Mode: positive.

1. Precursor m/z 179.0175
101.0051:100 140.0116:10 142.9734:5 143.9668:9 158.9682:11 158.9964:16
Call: Best ion formula, uncertain: C4H12NaO2S2+. A better scan would help confirm this. Estimated probability 0.63. Retention 92 s.
Fragment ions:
  101.0051: C2H6NaOS+

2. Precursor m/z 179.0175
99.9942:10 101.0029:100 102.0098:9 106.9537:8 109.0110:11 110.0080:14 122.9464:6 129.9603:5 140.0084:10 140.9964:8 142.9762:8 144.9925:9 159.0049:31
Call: Best ion formula, uncertain: C4H12NaO2S2+. Another ion of the same compound would help confirm this. Estimated probability 0.82. Retention 286 s.
Fragment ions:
  101.0029: C2H6NaOS+

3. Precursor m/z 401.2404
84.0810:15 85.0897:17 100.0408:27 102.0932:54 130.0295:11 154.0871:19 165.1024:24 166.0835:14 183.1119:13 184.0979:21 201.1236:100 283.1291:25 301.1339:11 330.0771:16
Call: Best ion formula, uncertain: C18H33N4O6+. Likely class: Macrolactams. Estimated probability 0.76. Retention 298 s.
Fragment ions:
  84.0810: C5H10N+
  100.0408: C4H6NO2+
  102.0932: C5H12NO+
  154.0871: C8H12NO2+
  165.1024: C9H13N2O+
  183.1119: C9H15N2O2+
  184.0979: C9H14NO3+
  201.1236: C9H17N2O3+
  283.1291: C13H19N2O5+

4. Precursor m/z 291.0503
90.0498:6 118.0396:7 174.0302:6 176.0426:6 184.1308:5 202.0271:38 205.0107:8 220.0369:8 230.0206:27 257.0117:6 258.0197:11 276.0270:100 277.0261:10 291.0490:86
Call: Best ion formula, uncertain: C14H11O7+. Estimated probability 0.77. Retention 301 s.
Possible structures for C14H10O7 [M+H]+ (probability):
  COc1c(O)cc2oc3cc(O)cc(O)c3c(=O)c2c1O (0.15)
  1,3,7,8-tetrahydroxy-2-methoxyxanthen-9-one, COc1c(O)cc2oc3ccc(O)c(O)c3c(=O)c2c1O (0.05)
  none of these (0.80)

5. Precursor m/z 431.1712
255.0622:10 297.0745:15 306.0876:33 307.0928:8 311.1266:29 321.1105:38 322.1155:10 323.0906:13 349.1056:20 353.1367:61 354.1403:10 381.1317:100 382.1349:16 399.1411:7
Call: Best ion formula, uncertain: C23H27O8+. Estimated probability 0.60. Retention 314 s.
Fragment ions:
  255.0622: C15H11O4+
  297.0745: C17H13O5+
  311.1266: C19H19O4+
  321.1105: C20H17O4+
  349.1056: C21H17O5+
  353.1367: C21H21O5+
  381.1317: C22H21O6+
  399.1411: C22H23O7+

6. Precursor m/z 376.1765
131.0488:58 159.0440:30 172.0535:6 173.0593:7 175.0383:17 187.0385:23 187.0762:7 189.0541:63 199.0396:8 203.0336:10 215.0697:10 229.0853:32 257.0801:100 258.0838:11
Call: [M+NH4]+ of C20H22O6; a weak lead is C=C1COC(c2c(OC)ccc3ccc(=O)oc23)C1OC(=O)CC(C)C or something close to it. Likely class: Coumarins and derivatives. Estimated probability 0.51. Retention 317 s.
Fragment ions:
  131.0488: C9H7O+
  159.0440: C10H7O2+
  173.0593: C11H9O2+
  175.0383: C10H7O3+
  187.0385: C11H7O3+
  187.0762: C12H11O2+
  189.0541: C11H9O3+
  199.0396: C12H7O3+
  203.0336: C11H7O4+
  215.0697: C13H11O3+
  229.0853: C14H13O3+
  257.0801: C15H13O4+
Possible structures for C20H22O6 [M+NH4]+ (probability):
  C=C1COC(c2c(OC)ccc3ccc(=O)oc23)C1OC(=O)CC(C)C (0.32)
  COc1ccc2ccc(=O)oc2c1C(C(=O)OC(=O)CC(C)C)=C(C)C (0.06)
  none of these (0.62)

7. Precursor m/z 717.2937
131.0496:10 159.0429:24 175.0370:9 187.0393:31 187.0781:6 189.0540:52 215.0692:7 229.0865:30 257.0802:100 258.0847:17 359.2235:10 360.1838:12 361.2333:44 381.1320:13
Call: C40H45O12+; most likely C20H22O6 as [2M+H]+. No structure assigned. Another ion of the same compound would help confirm this. Estimated probability 0.78. Retention 317 s.
Fragment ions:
  131.0496: C9H7O+
  159.0429: C10H7O2+
  175.0370: C10H7O3+
  187.0393: C11H7O3+
  189.0540: C11H9O3+
  215.0692: C13H11O3+
  229.0865: C14H13O3+
  257.0802: C15H13O4+
  359.2235: C22H31O4+
  361.2333: C22H33O4+

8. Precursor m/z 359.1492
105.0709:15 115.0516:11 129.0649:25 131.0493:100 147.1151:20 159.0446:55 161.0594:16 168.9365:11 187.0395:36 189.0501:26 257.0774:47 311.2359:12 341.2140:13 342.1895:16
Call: C20H23O6+; most likely C20H22O6 as [M+H]+. No structure assigned. Likely class: Coumarins and derivatives. Estimated probability 0.80. Retention 318 s.
Fragment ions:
  105.0709: C8H9+
  131.0493: C9H7O+
  147.1151: C11H15+
  159.0446: C10H7O2+
  161.0594: C10H9O2+
  187.0395: C11H7O3+
Possible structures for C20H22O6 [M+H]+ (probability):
  C=C1COC(c2c(OC)ccc3ccc(=O)oc23)C1OC(=O)CC(C)C (0.15)
  Micromarin A, C=C(COC(=O)CC(C)C)C1OC1c1c(OC)ccc2ccc(=O)oc12 (0.13)
  none of these (0.72)

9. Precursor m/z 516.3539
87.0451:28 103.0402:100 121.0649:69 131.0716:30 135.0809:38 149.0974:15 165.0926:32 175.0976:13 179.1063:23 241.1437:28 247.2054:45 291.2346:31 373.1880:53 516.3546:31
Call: [M+NH4]+ of C27H46O8; best candidate, uncertain: CCCCCCCCCc1ccc(OCCOCCOCCOCCOCCOCC(=O)O)cc1. Estimated probability 0.63. Retention 328 s.
Fragment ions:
  87.0451: C4H7O2+
  103.0402: C4H7O3+
  121.0649: C8H9O+
  131.0716: C6H11O3+
  135.0809: C9H11O+
  149.0974: C10H13O+
  165.0926: C10H13O2+
  175.0976: C8H15O4+
  179.1063: C11H15O2+
  241.1437: C13H21O4+
  247.2054: C17H27O+
  291.2346: C19H31O2+
  373.1880: C18H29O8+
  516.3546: precursor
Possible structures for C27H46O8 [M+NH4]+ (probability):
  CCCCCCCCCc1ccc(OCCOCCOCCOCCOCCOCC(=O)O)cc1 (0.63)
  CCC(C)CCC(CC)c1ccc(OCCOCCOCCOCCOCCOCC(=O)O)cc1 (0.04)
  none of these (0.33)

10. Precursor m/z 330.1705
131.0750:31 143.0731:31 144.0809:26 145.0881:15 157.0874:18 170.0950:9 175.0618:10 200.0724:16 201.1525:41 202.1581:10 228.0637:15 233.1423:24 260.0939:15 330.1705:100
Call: Best ion formula, uncertain: C19H24NO4+. Estimated probability 0.81. Retention 331 s.
Fragment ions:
  144.0809: C10H10N+
  157.0874: C8H13O3+
  170.0950: C12H12N+
  200.0724: C12H10NO2+
  228.0637: C13H10NO3+
  260.0939: C14H14NO4+
  330.1705: precursor
Possible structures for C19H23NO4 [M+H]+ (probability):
  Cc1ccc2c(c1)CC1(CN2C)C(=O)OC2(CCCCC2)OC1=O (0.14)
  CC1CCN2c3ccccc3CC3(C(=O)OC(C)(C)OC3=O)C2C1 (0.03)
  none of these (0.83)

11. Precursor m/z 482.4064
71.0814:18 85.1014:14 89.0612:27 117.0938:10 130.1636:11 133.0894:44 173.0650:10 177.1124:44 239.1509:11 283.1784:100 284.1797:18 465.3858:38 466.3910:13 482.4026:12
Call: Best ion formula, uncertain: C25H56NO7+. The call may need more than this one scan. Estimated probability 0.59. Retention 338 s.
Fragment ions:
  85.1014: C6H13+
  239.1509: C10H23O6+
  283.1784: C12H27O7+
  482.4026: precursor

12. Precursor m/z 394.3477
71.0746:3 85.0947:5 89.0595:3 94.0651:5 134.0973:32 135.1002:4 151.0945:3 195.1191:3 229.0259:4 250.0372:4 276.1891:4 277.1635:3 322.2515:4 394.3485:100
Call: [M+H]+ of C28H43N, probably DODPA, CC(C)(C)CC(C)(C)c1ccc(Nc2ccc(C(C)(C)CC(C)(C)C)cc2)cc1. Estimated probability 0.77. Retention 391 s.
Fragment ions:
  94.0651: C6H8N+
  134.0973: C9H12N+
  195.1191: C15H15+
  322.2515: C23H32N+ (piece *C(C)(C)c1ccc(Nc2ccc(C(C)(C)CC(C)(C)C)cc2)cc1)
  394.3485: precursor
Possible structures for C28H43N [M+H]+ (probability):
  DODPA, CC(C)(C)CC(C)(C)c1ccc(Nc2ccc(C(C)(C)CC(C)(C)C)cc2)cc1 (0.77)
  none of these (0.23)

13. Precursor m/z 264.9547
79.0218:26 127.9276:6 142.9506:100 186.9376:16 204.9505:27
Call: Likely inorganic or metal-containing ion. Estimated probability 0.80. Retention 475 s.

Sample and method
MS platform: Maxis II HD Bruker q-TOF
Material: 3-octyl-3,6-dihydro-1H-furo[3,4-c]furan-4-one
Run type: standard
Dataset: NIH NGC Natural Products 2406 Standards analyzed by untargeted LC-MS/MS in positive ionization mode - part 1
Keywords: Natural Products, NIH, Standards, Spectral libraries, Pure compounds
